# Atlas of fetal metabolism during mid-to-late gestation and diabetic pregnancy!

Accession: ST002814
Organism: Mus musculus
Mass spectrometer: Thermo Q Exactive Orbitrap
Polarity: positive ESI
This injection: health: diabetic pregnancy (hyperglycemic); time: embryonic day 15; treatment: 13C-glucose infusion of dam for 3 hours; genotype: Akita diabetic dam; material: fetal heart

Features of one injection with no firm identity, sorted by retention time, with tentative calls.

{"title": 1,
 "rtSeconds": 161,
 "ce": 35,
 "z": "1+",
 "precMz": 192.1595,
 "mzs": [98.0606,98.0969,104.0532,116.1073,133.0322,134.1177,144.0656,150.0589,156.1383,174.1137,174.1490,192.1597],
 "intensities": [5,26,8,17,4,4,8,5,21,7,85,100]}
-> Likely Triisopropanolamine, CC(O)CN(CC(C)O)CC(C)O (C9H21NO3, [M+H]+). Class: Organonitrogen compounds. (p = 0.85).
Peak assignments: 98.0606: C5H8NO+ (loss of C4H14O2); 98.0969: C6H12N+ (loss of C3H10O3); 116.1073: C6H14NO+ (loss of C3H8O2); 134.1177: C6H16NO2+ (piece *N(CC(C)O)CC(C)O); 156.1383: C9H18NO+ (loss of 2 H2O); 174.1490: C9H20NO2+ (loss of H2O); 192.1597: C9H22NO3+ (precursor)
Ranked candidates for C9H21NO3 [M+H]+: Triisopropanolamine, CC(O)CN(CC(C)O)CC(C)O 85%; none of these 15%

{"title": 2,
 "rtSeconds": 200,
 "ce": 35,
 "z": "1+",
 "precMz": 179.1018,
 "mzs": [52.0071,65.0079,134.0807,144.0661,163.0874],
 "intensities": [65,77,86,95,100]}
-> Tentative composition C6H15N2O4+. This ion alone may not settle the call. Much of the strong signal is not assigned to this ion. The spectrum may be mixed.

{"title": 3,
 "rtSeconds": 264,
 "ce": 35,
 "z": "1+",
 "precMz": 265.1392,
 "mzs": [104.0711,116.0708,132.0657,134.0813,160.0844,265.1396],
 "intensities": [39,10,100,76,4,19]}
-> Tentative composition C10H21N2O6+. (p = 0.84).
Peak assignments: 104.0711: C4H10NO2+ (loss of C6H11NO4); 116.0708: C5H10NO2+ (loss of C5H11NO4); 132.0657: C5H10NO3+ (loss of C5H11NO3); 134.0813: C5H12NO3+ (loss of C5H9NO3); 265.1396: C10H21N2O6+ (precursor)
Ranked candidates for C10H20N2O6 [M+H]+: OCC1(CO)COC(CNC(CO)(CO)CO)=N1 (in silico) 14%; none of these 86%

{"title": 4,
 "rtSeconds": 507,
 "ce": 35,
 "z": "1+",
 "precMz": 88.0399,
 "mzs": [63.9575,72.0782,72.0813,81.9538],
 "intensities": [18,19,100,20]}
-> Tentative composition C3H6NO2+. May be an in-source fragment. Much of the strong signal is not assigned to this ion.

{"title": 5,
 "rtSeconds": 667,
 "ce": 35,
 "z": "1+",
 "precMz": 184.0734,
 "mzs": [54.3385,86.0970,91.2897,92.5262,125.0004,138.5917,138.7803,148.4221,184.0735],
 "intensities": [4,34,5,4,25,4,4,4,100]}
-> Best structure, with high confidence: Phosphocholine, C[N+](C)(C)CCOP(=O)([O-])O (C5H15NO4P, [M]+). (p = 0.95).
Peak assignments: 86.0970: C5H12N+ (loss of H3PO4); 125.0004: C2H6O4P+ (loss of C3H9N); 184.0735: C5H15NO4P+ (precursor)
Ranked candidates for C5H14NO4P [M]+: Phosphocholine, C[N+](C)(C)CCOP(=O)([O-])O 95%; none of these 5%

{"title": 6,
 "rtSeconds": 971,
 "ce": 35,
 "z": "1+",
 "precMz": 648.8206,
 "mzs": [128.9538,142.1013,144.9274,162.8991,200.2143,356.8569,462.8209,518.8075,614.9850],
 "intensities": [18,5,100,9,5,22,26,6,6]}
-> Reads as inorganic or metal-containing ion. (p = 0.65)

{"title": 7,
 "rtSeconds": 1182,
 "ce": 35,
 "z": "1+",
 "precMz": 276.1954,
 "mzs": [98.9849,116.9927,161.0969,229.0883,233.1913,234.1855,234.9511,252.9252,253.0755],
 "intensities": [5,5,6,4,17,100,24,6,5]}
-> Tentative composition C17H26NO2+. A better scan would help confirm this. (p = 0.87).
Peak assignments: 161.0969: C11H13O+ (loss of C6H13NO); 233.1913: C16H25O+ (loss of HNCO); 234.1855: C15H24NO+ (loss of C2H2O)
